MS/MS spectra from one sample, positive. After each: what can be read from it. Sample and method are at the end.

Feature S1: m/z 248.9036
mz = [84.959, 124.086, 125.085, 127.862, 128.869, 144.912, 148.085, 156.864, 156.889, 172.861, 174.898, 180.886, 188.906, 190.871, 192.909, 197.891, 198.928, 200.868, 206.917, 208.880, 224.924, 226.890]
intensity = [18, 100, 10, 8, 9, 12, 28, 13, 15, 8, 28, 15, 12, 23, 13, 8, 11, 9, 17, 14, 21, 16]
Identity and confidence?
Likely inorganic or metal-containing ion. (p = 0.80). RT = 12.3 min

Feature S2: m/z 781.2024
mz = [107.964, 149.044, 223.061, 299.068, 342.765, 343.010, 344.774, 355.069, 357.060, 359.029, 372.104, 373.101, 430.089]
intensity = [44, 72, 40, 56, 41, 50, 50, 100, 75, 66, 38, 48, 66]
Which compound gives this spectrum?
Likely siloxane background ion. This scan alone may not settle the call. (p = 0.92). RT = 9.9 min

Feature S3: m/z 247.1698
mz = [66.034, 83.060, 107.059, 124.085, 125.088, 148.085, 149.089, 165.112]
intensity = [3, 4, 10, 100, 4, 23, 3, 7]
ion = ["", "C4H7N2+", "C6H7N2+", "C6H10N3+", "", "C8H10N3+ loss of C4H9N3", "", "C8H13N4+ loss of C4H6N2"]
Which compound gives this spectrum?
Tentative composition C12H19N6+. (p = 0.74). RT = 11.9 min

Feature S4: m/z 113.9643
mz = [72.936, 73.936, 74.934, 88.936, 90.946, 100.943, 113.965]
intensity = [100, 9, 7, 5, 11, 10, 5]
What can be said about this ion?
Probably not a sample metabolite as such: iron adduct ion, FeC2H4NO+. (p = 0.97). RT = 12.2 min

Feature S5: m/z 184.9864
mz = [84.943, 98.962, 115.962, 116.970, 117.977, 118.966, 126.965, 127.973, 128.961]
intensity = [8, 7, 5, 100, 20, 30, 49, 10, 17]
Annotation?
Likely inorganic or metal-containing ion. (p = 0.80). RT = 11.7 min

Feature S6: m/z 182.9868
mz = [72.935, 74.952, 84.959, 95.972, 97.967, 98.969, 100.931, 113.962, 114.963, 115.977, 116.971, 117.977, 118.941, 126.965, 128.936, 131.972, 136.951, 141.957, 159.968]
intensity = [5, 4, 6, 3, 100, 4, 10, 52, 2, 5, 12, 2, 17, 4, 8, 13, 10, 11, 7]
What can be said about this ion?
Likely inorganic or metal-containing ion. (p = 0.80). RT = 12.3 min

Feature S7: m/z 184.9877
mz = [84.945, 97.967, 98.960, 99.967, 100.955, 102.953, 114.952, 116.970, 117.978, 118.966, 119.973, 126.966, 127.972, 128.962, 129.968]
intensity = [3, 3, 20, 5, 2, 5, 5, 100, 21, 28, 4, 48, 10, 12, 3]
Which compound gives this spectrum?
Likely inorganic or metal-containing ion. (p = 0.80). RT = 12.2 min

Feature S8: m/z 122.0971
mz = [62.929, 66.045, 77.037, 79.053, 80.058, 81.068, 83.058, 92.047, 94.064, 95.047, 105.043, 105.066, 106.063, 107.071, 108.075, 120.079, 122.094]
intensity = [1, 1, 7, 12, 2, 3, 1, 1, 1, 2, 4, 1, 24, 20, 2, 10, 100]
ion = ["", "", "C6H5+ loss of C2H7N", "C6H7+ loss of C2H5N", "", "C6H9+ loss of C2H3N", "", "", "C6H8N+ loss of C2H4", "", "", "", "C7H8N+ loss of CH4", "", "", "", "C8H12N+ precursor"]
Annotation?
Ion C8H12N+, likely [M+H]+ of C8H11N; structure open. (p = 0.89). RT = 12.1 min.
Candidates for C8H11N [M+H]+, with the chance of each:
2,4,6-Trimethylpyridine, Cc1cc(C)nc(C)c1 (21%)
3,5-Xylidine, Cc1cc(C)cc(N)c1 (4%)
2,3-Xylidine, Cc1cccc(N)c1C (3%)
2,4-Dimethylaniline, Cc1ccc(N)c(C)c1 (3%)
none of these (69%)

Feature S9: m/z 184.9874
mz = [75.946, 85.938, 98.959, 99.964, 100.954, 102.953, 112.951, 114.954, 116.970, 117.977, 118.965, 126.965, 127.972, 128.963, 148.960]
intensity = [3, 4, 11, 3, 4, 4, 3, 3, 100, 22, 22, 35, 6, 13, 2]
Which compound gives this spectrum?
Likely inorganic or metal-containing ion. (p = 0.80). RT = 10.6 min

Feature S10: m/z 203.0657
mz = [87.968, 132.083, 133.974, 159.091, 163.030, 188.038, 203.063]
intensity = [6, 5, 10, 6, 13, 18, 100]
ion = ["", "", "", "C10H11N2+ loss of CS", "C8H7N2S+ loss of C3H4", "", "C11H11N2S+ precursor"]
What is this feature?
Ion C11H11N2S+, likely [M+H]+ of C11H10N2S; structure open. (p = 0.81). RT = 12.0 min

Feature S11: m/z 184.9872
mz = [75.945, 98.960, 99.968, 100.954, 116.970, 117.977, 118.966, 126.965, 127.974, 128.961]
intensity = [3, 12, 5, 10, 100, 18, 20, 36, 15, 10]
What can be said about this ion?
Likely inorganic or metal-containing ion. (p = 0.80). RT = 10.7 min

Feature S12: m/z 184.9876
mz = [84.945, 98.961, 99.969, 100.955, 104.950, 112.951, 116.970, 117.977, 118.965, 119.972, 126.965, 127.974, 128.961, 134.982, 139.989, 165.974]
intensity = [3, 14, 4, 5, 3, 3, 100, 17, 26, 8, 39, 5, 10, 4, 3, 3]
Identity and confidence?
Likely inorganic or metal-containing ion. (p = 0.80). RT = 10.5 min

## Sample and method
Organism or sample type: Mus musculus
Mass spectrometer: maXis
Preparation in this study: Samples extracted in 1:1 methanol/water with sulfamethazine, homogenized, dried and resuspended with sulfadimethoxine; C18 reversed-phase UHPLC-MS/MS on a Q-Exactive.
Run details: time: day 5 of C21; material: feces; treatment: control virus (no DREADD) with C21; genotype: TH-Cre
